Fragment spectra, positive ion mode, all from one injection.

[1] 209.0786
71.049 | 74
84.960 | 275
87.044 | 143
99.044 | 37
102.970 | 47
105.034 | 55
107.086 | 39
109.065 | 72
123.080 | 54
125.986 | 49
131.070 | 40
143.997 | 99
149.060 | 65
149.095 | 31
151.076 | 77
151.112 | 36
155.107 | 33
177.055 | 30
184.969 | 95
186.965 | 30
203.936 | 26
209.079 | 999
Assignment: Composition C9H14NaO4+; not identified further. This ion alone may not settle the call. Elutes at 1.2 min.

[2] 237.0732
55.935 | 54
57.034 | 24 <C3H5O+>
69.070 | 33 <C5H9+>
72.921 | 23
73.029 | 93 <C3H5O2+>
84.960 | 40
87.044 | 265 <C4H7O2+>
90.977 | 41
95.049 | 38 <C6H7O+>
97.065 | 40 <C6H9O+>
105.034 | 209 <C7H5O+>
105.070 | 29 <C8H9+>
121.101 | 25
155.107 | 133
163.076 | 30 <C10H11O2+ (loss of H3NaO3)>
175.099 | 36
183.911 | 29
208.035 | 27 <C8H9NaO5+•>
213.922 | 263
237.073 | 999 <C10H14NaO5+ precursor>
Assignment: Ion C10H14NaO5+, likely [M+Na]+ of C10H14O5; structure open. A better scan would help confirm this. Elutes at 1.2 min.

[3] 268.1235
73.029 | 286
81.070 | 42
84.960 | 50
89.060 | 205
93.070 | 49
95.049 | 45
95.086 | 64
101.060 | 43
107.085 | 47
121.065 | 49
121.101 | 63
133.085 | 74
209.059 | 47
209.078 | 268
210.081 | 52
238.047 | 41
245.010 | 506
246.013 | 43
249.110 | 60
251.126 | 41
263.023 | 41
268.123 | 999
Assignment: By mass alone: 101.060 C5H9O2+, 73.029 C3H5O2+. No formula scored well. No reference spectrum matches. Elutes at 1.3 min.

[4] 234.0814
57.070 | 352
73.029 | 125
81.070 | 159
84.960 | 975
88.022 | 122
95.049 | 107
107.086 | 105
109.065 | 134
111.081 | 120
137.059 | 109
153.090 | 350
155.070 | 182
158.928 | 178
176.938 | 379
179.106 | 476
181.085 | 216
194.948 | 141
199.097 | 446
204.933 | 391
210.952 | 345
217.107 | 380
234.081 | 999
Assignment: Ion formula probably C11H14NaO4+. What was isolated is the M+1 isotope of that ion. Elutes at 1.2 min.

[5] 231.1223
81.070 | 352 <C6H9+>
84.960 | 999
95.049 | 825 <C6H7O+>
99.044 | 484 <C5H7O2+>
101.023 | 555 <C4H5O3+>
107.086 | 179 <C8H11+>
109.065 | 447 <C7H9O+>
113.060 | 482 <C6H9O2+>
125.096 | 353 <C8H13O+>
127.075 | 333 <C7H11O2+>
151.076 | 445 <C9H11O2+ (loss of C2H8O3)>
155.070 | 538 <C8H11O3+ (loss of C3H8O2)>
158.928 | 573
169.086 | 310 <C9H13O3+ (loss of C2H6O2)>
176.939 | 489
179.070 | 378 <C10H11O3+ (loss of CH8O2)>
179.107 | 189
195.102 | 349 <C11H15O3+ (loss of 2 H2O)>
197.081 | 622 <C10H13O4+ (loss of CH6O)>
204.934 | 441
208.955 | 469
215.092 | 185 <C10H15O5+ (loss of CH4)>
Assignment: Ion C11H19O5+, likely [M+H]+ of C11H18O5; structure open. A better scan would help confirm this. Elutes at 1.3 min.

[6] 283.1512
57.070 | 13 <C4H9+>
73.029 | 47 <C3H5O2+>
87.044 | 25 <C4H7O2+>
89.060 | 309 <C4H9O2+>
95.086 | 19 <C7H11+>
99.044 | 19 <C5H7O2+>
105.033 | 17 <C7H5O+>
105.070 | 14 <C8H9+>
123.041 | 11
133.086 | 153 <C6H13O3+>
135.117 | 12 <C10H15+>
163.075 | 17 <C10H11O2+>
177.112 | 18 <C8H17O4+>
197.049 | 48
215.059 | 72
223.094 | 69 <C10H16NaO4+ (loss of C3H8O)>
233.071 | 16
239.149 | 97
243.054 | 45
265.106 | 11
265.140 | 11
283.151 | 999 <C13H24NaO5+ precursor>
Assignment: Ion C13H24NaO5+, likely [M+Na]+ of C13H24O5; structure open. A better scan would help confirm this. Elutes at 1.3 min.

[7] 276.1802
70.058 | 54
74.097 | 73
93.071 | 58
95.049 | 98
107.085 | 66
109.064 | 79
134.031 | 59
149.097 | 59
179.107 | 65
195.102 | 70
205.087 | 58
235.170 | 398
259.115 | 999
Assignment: Ion formula probably C13H26NO5+. This ion alone may not settle the call. Much of the strong signal is not assigned to this ion. Elutes at 1.2 min.

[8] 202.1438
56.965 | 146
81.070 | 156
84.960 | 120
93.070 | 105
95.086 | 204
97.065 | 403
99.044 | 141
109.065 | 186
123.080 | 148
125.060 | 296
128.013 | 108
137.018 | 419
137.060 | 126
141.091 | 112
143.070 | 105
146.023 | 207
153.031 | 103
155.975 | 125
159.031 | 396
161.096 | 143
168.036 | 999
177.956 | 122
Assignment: Ion C10H20NO3+, likely [M+NH4]+ of C10H16O3; structure open. Much of the strong signal is not assigned to this ion. Elutes at 1.3 min.

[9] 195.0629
58.066 | 128
73.029 | 166 <C3H5O2+>
89.060 | 999 <C4H9O2+>
93.070 | 166 <C7H9+>
95.049 | 74 <C6H7O+>
107.049 | 80 <C7H7O+ (loss of CH5NaO3)>
107.085 | 142
113.964 | 103
131.086 | 117
131.951 | 95
133.086 | 193
135.044 | 447 <C8H7O2+ (loss of H5NaO2)>
135.080 | 124
149.060 | 79
149.096 | 145
149.962 | 122
153.091 | 73
170.973 | 87
172.953 | 148
172.977 | 114
177.090 | 127
195.063 | 770 <C8H12NaO4+ precursor>
Assignment: Ion formula probably C8H12NaO4+. A better scan would help confirm this. Elutes at 1.3 min.

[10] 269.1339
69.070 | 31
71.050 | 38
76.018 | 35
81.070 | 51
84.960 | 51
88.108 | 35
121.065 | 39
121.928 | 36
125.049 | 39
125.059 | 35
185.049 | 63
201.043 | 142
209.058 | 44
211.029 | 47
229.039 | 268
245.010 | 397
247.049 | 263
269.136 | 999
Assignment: By mass alone: 71.050 C4H7O+, 69.070 C5H9+. No formula scored well. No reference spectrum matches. Elutes at 1.3 min.

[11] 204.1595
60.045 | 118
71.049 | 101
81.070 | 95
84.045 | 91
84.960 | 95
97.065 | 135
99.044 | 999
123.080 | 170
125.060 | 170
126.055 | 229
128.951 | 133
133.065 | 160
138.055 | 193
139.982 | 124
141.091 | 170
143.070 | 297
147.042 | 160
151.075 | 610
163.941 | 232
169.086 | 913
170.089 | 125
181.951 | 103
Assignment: Ion formula probably C10H22NO3+. Much of the strong signal is not assigned to this ion. Elutes at 1.2 min.

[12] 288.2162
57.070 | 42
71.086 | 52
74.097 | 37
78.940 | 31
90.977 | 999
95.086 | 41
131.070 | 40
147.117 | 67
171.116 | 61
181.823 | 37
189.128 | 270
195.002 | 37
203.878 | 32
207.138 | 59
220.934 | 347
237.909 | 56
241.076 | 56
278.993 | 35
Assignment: Ion formula probably C15H30NO4+. A better scan would help confirm this. Much of the strong signal is not assigned to this ion. Elutes at 1.2 min.

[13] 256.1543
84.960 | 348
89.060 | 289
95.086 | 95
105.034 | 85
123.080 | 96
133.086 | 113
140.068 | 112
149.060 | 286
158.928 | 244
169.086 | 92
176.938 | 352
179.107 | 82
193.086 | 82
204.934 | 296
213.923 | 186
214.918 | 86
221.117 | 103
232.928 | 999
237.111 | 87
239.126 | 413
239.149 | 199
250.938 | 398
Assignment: Composition C13H22NO4+; not identified further. This ion alone may not settle the call. Elutes at 1.2 min.

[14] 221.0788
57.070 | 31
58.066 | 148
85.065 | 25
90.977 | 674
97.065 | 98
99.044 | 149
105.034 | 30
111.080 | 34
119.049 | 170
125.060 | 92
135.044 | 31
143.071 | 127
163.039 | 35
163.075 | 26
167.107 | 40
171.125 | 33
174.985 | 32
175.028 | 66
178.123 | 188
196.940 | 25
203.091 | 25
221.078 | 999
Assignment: Ion C10H14NaO4+, likely [M+Na]+ of C10H14O4; structure open. Elutes at 1.3 min.

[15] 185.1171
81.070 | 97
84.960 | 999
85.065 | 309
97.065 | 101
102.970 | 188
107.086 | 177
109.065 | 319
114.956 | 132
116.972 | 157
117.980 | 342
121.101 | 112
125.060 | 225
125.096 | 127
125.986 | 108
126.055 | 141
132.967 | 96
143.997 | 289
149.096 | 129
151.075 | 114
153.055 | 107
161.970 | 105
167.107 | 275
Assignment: Ion C10H17O3+, likely [M+H]+ of C10H16O3; structure open. Much of the strong signal is not assigned to this ion. Elutes at 1.3 min.

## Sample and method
Organism: Homo sapiens
Instrument: Q Exactive
Sample: method: C18 reverse phase, positive ESI, Q Exactive; time: day 0; material: oral cavity swab; extract: ethanol-water (9:1)
MassIVE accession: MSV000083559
